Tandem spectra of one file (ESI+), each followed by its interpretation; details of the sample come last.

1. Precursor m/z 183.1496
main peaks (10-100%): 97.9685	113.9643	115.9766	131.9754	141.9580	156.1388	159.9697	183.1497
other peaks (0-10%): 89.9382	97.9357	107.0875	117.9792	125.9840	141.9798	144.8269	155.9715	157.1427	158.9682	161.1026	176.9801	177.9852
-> Ion C10H19N2O+, likely [M+H]+ of C10H18N2O; structure open. RT 2.5 min.

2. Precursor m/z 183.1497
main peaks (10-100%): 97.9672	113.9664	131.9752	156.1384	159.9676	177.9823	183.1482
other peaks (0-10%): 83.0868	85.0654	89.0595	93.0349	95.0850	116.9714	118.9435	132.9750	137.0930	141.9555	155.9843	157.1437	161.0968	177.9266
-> Ion C10H19N2O+, likely [M+H]+ of C10H18N2O; structure open. RT 2.5 min.
Fragment ions: 183.1482 = C10H19N2O+ (precursor); 156.1384 = C9H18NO+ loss of HCN; 95.0850 = C7H11+ loss of C3H8N2O; 85.0654 = C5H9O+ loss of C5H10N2

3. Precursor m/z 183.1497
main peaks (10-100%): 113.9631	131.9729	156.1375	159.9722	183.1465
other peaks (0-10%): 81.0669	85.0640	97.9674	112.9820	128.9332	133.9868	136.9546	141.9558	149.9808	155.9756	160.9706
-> Ion C10H19N2O+, likely [M+H]+ of C10H18N2O; structure open. RT 2.5 min.
Fragment ions: 156.1375 = C9H18NO+ loss of HCN

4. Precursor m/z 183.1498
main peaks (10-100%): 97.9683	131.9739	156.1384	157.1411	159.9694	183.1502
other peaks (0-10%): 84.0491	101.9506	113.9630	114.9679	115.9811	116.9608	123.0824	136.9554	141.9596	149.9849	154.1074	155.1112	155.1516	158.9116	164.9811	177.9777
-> Tentative composition C10H19N2O+. RT 2.6 min.
Fragment ions: 183.1502 = C10H19N2O+ (precursor); 156.1384 = C9H18NO+ loss of HCN

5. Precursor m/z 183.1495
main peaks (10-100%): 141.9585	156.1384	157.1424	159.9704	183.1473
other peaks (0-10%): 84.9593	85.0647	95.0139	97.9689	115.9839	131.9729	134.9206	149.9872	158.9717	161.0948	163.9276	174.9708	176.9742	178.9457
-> Ion C10H19N2O+, likely [M+H]+ of C10H18N2O; structure open. RT 2.6 min.
Fragment ions: 183.1473 = C10H19N2O+ (precursor); 156.1384 = C9H18NO+ loss of HCN; 85.0647 = C5H9O+ loss of C5H10N2

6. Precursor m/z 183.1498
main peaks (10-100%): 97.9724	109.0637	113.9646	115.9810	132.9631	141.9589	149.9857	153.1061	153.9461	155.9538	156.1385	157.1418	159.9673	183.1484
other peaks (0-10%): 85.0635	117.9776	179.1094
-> The ion is C10H19N2O+. This scan alone may not settle the call. RT 2.6 min.

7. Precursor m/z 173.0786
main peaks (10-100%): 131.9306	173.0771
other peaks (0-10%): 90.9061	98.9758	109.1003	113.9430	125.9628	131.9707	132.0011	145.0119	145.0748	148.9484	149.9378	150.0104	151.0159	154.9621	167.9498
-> Tentative composition C6H14NaO4+. Another ion of the same compound would help confirm this. RT 2.4 min.

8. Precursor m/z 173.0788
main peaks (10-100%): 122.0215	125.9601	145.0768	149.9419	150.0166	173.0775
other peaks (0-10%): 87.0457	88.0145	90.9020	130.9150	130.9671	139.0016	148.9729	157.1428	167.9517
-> Tentative composition C6H14NaO4+. Another ion of the same compound would help confirm this. RT 2.4 min.

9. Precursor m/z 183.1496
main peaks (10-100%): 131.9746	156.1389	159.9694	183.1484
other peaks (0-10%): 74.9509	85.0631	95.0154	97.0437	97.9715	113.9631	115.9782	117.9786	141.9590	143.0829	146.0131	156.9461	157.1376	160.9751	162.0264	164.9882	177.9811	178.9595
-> Ion C10H19N2O+, likely [M+H]+ of C10H18N2O; structure open. RT 2.6 min.
Fragment ions: 183.1484 = C10H19N2O+ (precursor); 156.1389 = C9H18NO+ loss of HCN

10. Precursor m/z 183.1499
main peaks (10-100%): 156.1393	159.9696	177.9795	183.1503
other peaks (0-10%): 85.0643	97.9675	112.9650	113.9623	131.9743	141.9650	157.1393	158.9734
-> The ion is C10H19N2O+. This scan alone may not settle the call. RT 2.3 min.

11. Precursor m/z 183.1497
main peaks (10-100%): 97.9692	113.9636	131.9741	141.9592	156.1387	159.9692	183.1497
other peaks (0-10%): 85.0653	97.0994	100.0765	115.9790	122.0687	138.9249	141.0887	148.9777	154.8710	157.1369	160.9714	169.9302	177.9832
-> Ion C10H19N2O+, likely [M+H]+ of C10H18N2O; structure open. RT 2.4 min.

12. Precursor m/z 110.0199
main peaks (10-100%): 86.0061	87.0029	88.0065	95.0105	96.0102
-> Probably not a sample metabolite as such: magnesium adduct ion, MgC2H4N3O+. This scan alone may not settle the call. RT 2.3 min.

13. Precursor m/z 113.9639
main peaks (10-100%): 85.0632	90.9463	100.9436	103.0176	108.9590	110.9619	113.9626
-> Likely inorganic or metal-containing ion. RT 2.3 min.

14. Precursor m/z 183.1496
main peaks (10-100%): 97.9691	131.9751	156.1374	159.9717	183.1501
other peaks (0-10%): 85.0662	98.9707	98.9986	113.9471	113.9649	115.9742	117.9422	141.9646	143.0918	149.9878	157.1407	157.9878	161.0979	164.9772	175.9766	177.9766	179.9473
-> Ion C10H19N2O+, likely [M+H]+ of C10H18N2O; structure open. RT 2.6 min.
Fragment ions: 183.1501 = C10H19N2O+ (precursor); 156.1374 = C9H18NO+ loss of HCN

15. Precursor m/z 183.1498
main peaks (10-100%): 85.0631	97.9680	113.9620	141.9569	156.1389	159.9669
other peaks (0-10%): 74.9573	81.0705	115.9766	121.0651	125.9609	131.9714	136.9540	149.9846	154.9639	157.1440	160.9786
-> Ion C10H19N2O+, likely [M+H]+ of C10H18N2O; structure open. RT 2.5 min.
Fragment ions: 156.1389 = C9H18NO+ loss of HCN; 81.0705 = C6H9+

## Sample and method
MS platform: maXis
Run details: method: RP C18 LC-MS/MS positive, maXis qTOF; run type: blank
Study: AMG 500 antibiotics 09222016
Keywords: Fecal, American Gut, antibiotic
